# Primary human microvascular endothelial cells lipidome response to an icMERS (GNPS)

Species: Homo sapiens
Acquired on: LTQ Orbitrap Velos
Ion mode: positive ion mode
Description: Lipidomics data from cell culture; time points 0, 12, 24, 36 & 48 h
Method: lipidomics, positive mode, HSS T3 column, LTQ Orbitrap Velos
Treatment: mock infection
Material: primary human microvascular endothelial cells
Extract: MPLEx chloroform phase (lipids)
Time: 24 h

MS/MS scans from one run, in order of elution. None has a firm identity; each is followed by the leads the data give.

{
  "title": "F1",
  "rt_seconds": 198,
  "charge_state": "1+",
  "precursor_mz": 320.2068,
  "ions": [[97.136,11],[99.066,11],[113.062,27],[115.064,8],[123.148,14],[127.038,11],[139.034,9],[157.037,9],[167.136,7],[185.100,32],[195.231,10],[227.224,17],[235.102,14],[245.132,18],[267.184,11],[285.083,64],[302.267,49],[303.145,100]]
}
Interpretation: Ion formula probably C15H30NO6+. This scan alone may not settle the call. Some main peaks are unassigned, so the spectrum may be mixed.

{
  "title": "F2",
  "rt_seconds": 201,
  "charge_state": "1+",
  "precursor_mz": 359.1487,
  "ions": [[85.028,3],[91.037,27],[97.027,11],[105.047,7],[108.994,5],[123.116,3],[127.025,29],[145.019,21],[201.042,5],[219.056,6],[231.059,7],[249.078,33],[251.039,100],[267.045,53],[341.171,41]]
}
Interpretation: Ion formula probably C20H23O6+. This scan alone may not settle the call. Some main peaks are unassigned, so the spectrum may be mixed.

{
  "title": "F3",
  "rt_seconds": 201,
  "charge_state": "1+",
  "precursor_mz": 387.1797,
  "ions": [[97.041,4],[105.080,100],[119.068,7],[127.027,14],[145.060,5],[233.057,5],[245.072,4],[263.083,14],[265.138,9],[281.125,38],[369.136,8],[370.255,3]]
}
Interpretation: Ion formula probably C22H27O6+. This scan alone may not settle the call. Some main peaks are unassigned, so the spectrum may be mixed.

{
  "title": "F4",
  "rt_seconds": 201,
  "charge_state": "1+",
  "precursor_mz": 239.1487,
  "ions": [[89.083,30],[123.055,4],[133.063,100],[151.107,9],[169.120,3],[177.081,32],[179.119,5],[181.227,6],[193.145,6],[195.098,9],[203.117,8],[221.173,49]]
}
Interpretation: Ion formula C10H23O6+; adduct and structure open. This scan alone may not settle the call. Some main peaks are unassigned, so the spectrum may be mixed.

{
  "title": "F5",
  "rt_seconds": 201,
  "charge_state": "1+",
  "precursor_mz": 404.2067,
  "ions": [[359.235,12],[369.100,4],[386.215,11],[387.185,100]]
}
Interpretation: Ion formula C22H30NO6+; adduct and structure open. This scan alone may not settle the call.

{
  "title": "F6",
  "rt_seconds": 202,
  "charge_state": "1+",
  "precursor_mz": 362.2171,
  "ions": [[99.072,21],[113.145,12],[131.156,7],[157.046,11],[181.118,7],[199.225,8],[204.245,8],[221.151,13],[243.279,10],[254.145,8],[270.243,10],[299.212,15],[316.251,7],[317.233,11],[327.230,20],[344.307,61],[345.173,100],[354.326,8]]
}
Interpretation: Ion formula probably C17H32NO7+. This scan alone may not settle the call. Some main peaks are unassigned, so the spectrum may be mixed.

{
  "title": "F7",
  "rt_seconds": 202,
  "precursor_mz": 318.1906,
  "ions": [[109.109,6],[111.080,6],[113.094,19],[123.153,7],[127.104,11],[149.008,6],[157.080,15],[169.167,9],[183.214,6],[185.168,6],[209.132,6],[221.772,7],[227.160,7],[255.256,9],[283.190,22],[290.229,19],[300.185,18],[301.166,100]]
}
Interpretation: Ion formula probably C15H28NO6+. This scan alone may not settle the call. Some main peaks are unassigned, so the spectrum may be mixed.

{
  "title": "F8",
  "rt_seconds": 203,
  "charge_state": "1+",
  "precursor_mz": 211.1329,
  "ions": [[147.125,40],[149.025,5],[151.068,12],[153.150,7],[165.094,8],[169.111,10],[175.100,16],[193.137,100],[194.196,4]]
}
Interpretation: Ion formula C12H19O3+; adduct and structure open. This scan alone may not settle the call. Some main peaks are unassigned, so the spectrum may be mixed.

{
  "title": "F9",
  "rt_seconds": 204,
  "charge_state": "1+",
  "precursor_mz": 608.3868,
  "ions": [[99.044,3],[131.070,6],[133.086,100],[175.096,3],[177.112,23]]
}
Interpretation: [M+NH4]+ of C26H54O14; best candidate, uncertain: HO-PEG13-OH, OCCOCCOCCOCCOCCOCCOCCOCCOCCOCCOCCOCCOCCO. Likely class: Organooxygen compounds.
Ranked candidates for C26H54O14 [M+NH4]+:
HO-PEG13-OH, OCCOCCOCCOCCOCCOCCOCCOCCOCCOCCOCCOCCOCCO (0.60)
something else (0.40)

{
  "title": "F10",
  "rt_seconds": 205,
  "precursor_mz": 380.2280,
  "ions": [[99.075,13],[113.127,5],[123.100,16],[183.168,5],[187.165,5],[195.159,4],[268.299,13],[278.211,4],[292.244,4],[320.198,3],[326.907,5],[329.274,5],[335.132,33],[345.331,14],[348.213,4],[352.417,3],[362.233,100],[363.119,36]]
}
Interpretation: Ion formula probably C17H34NO8+. This ion alone may not settle the call. Some main peaks are unassigned, so the spectrum may be mixed.

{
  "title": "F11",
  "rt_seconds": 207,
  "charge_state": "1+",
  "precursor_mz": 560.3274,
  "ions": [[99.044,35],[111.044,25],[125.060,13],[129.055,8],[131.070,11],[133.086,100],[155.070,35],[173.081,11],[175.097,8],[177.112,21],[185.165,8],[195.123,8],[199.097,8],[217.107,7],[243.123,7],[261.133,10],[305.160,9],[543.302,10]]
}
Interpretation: Likely formula C24H46O13 ([M+NH4]+, ion C24H50NO13+).

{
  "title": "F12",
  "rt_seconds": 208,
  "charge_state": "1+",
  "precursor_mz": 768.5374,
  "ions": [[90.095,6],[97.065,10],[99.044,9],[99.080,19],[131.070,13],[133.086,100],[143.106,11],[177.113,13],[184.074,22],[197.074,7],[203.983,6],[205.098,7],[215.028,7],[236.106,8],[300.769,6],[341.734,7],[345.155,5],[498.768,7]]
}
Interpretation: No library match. No formula scored well. Small ions: 133.086 C6H13O3+, 131.070 C6H11O3+, 99.080 C6H11O+, 99.044 C5H7O2+, 97.065 C6H9O+.

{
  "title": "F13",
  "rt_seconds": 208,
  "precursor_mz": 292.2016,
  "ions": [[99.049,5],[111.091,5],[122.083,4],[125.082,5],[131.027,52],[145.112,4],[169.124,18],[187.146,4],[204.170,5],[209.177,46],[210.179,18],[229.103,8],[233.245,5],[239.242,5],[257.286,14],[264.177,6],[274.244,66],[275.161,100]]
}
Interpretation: Ion formula C16H26N3O2+; adduct and structure open. This scan alone may not settle the call. Some main peaks are unassigned, so the spectrum may be mixed.

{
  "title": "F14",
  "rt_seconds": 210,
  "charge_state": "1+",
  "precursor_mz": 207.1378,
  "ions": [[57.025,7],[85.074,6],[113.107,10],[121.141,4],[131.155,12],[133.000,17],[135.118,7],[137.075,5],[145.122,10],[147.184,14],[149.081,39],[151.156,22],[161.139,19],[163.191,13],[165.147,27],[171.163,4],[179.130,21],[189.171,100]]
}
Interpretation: Ion formula C13H19O2+; adduct and structure open. This scan alone may not settle the call. Some main peaks are unassigned, so the spectrum may be mixed.

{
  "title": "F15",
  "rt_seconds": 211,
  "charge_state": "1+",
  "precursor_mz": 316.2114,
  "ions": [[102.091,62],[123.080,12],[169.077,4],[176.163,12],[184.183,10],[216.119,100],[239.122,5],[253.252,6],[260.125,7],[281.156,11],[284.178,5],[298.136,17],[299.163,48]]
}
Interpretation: Ion formula C16H30NO5+; adduct and structure open. This scan alone may not settle the call. Some main peaks are unassigned, so the spectrum may be mixed.

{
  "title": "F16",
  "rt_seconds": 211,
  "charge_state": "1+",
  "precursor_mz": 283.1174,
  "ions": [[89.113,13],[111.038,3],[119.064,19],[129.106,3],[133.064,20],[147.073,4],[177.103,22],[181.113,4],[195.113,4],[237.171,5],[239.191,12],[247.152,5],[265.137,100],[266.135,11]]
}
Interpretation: Ion formula probably C14H19O6+. This scan alone may not settle the call. Some main peaks are unassigned, so the spectrum may be mixed.

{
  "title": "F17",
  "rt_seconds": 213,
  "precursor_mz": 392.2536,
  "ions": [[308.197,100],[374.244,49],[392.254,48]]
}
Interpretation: Ion formula probably C21H34N3O4+. This scan alone may not settle the call.

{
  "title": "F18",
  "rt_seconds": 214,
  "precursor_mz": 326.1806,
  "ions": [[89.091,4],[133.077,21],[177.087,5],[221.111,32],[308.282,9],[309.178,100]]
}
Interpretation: Ion formula C13H28NO8+; adduct and structure open. This scan alone may not settle the call.

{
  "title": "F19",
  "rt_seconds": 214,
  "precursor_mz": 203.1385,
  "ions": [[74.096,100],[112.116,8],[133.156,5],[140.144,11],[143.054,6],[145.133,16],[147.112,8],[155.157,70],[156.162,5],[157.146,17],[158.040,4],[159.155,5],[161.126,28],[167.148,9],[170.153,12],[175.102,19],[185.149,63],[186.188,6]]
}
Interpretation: Ion formula probably C9H19N2O3+. Some main peaks are unassigned, so the spectrum may be mixed.

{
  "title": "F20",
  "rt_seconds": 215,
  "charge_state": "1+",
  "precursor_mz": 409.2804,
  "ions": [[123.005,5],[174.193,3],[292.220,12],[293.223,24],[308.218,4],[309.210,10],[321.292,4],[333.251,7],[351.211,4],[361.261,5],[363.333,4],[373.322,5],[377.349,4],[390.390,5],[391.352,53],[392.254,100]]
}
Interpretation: Ion formula probably C21H37N4O4+.

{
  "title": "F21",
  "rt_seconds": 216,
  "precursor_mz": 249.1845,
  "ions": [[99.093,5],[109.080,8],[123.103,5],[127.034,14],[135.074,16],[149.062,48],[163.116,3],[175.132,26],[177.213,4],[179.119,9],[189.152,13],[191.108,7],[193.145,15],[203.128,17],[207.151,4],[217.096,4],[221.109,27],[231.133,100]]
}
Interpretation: Ion formula probably C16H25O2+. This scan alone may not settle the call. Some main peaks are unassigned, so the spectrum may be mixed.

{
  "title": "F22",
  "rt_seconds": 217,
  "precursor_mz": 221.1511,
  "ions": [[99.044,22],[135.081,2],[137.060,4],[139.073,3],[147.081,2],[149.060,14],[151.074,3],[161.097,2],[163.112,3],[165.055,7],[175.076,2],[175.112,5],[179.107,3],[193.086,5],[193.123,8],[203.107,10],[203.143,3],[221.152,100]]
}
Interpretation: Ion formula probably C12H22NaO2+. The call may need more than this one scan.

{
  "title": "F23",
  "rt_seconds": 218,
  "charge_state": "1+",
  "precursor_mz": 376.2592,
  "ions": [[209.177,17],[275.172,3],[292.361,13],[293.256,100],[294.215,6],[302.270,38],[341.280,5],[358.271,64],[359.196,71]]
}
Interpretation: Ion formula probably C21H34N3O3+. This ion alone may not settle the call.

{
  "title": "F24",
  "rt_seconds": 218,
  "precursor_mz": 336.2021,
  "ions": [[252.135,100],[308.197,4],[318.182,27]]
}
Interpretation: Ion formula probably C15H30NO7+. The call may need more than this one scan.

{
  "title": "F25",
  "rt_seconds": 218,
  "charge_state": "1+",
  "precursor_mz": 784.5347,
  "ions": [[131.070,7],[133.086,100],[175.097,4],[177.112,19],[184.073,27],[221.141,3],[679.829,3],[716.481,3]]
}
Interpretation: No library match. No formula scored well. Small ions: 133.086 C6H13O3+, 131.070 C6H11O3+.
